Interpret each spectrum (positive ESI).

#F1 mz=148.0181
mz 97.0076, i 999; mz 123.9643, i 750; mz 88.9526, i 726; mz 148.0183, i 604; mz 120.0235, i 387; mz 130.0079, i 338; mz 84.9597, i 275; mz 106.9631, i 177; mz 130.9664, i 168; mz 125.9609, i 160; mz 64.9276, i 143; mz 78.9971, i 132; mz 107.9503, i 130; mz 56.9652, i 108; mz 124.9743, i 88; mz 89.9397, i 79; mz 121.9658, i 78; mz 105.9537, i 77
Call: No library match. Formula: undetermined. Losses from the precursor: H2O to 130.0079, CO to 120.0235. RT 418 s.

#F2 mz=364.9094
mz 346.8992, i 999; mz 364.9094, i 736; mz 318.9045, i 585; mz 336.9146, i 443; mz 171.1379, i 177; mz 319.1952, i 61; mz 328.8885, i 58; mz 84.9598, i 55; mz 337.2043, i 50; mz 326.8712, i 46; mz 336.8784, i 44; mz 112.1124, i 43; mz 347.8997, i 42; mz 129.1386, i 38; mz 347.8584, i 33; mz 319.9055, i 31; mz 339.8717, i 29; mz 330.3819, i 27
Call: Reads as inorganic or metal-containing ion. Confidence 0.80. RT 418 s.

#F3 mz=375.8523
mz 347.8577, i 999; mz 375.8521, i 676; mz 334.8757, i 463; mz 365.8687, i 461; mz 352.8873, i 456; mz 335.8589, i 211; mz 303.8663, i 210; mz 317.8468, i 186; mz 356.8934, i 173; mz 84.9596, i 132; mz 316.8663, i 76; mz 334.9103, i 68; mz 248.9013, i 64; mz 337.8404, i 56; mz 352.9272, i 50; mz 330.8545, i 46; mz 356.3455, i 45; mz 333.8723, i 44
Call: Reads as inorganic or metal-containing ion. Confidence 0.80. RT 418 s.

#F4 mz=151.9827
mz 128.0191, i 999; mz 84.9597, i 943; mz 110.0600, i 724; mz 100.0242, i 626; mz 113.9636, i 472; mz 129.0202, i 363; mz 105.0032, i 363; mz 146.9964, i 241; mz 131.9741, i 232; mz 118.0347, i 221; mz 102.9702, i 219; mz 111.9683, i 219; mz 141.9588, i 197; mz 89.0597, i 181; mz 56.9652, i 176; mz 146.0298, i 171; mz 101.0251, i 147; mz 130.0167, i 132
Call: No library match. Formula: undetermined. RT 420 s.

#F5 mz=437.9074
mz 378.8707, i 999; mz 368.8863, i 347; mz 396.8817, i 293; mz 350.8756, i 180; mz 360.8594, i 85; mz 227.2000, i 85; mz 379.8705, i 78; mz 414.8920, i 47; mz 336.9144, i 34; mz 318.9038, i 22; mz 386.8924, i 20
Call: Reads as inorganic or metal-containing ion. Confidence 0.80. RT 418 s.

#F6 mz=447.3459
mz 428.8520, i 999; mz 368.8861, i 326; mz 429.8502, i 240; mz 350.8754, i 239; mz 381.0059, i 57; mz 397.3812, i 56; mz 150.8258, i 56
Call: Ion formula probably C28H47O4+. A better scan would help confirm this. Some main peaks are unassigned, so the spectrum may be mixed. RT 416 s.

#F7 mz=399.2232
mz 73.0285, i 999, id C3H5O2+; mz 89.0597, i 975, id C4H9O2+; mz 330.8547, i 799; mz 133.0860, i 470, id C6H13O3+; mz 375.8526, i 254; mz 348.8636, i 225; mz 347.8571, i 217; mz 57.0703, i 177, id C4H9+; mz 129.0544, i 102, id C6H9O3+; mz 71.0858, i 102, id C5H11+; mz 341.8722, i 99; mz 380.8663, i 94; mz 85.1011, i 83, id C6H13+; mz 111.0439, i 81, id C6H7O2+; mz 303.8666, i 77; mz 101.0595, i 76, id C5H9O2+; mz 199.0726, i 75; mz 393.8619, i 70
Call: Ion formula probably C17H35O10+. Confidence 0.63. RT 417 s.
Chance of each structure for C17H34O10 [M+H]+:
- O=C(O)CCOCCOCCOCCOCCOCCOCCOCCO (0.36)
- none of these (0.64)

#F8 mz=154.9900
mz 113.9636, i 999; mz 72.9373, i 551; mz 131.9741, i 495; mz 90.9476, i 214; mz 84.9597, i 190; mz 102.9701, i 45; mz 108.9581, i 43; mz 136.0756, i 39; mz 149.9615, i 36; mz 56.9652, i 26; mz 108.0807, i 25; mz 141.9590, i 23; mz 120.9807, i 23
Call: Reads as inorganic or metal-containing ion. Confidence 0.80. RT 416 s.

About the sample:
MS platform: Q Exactive
Study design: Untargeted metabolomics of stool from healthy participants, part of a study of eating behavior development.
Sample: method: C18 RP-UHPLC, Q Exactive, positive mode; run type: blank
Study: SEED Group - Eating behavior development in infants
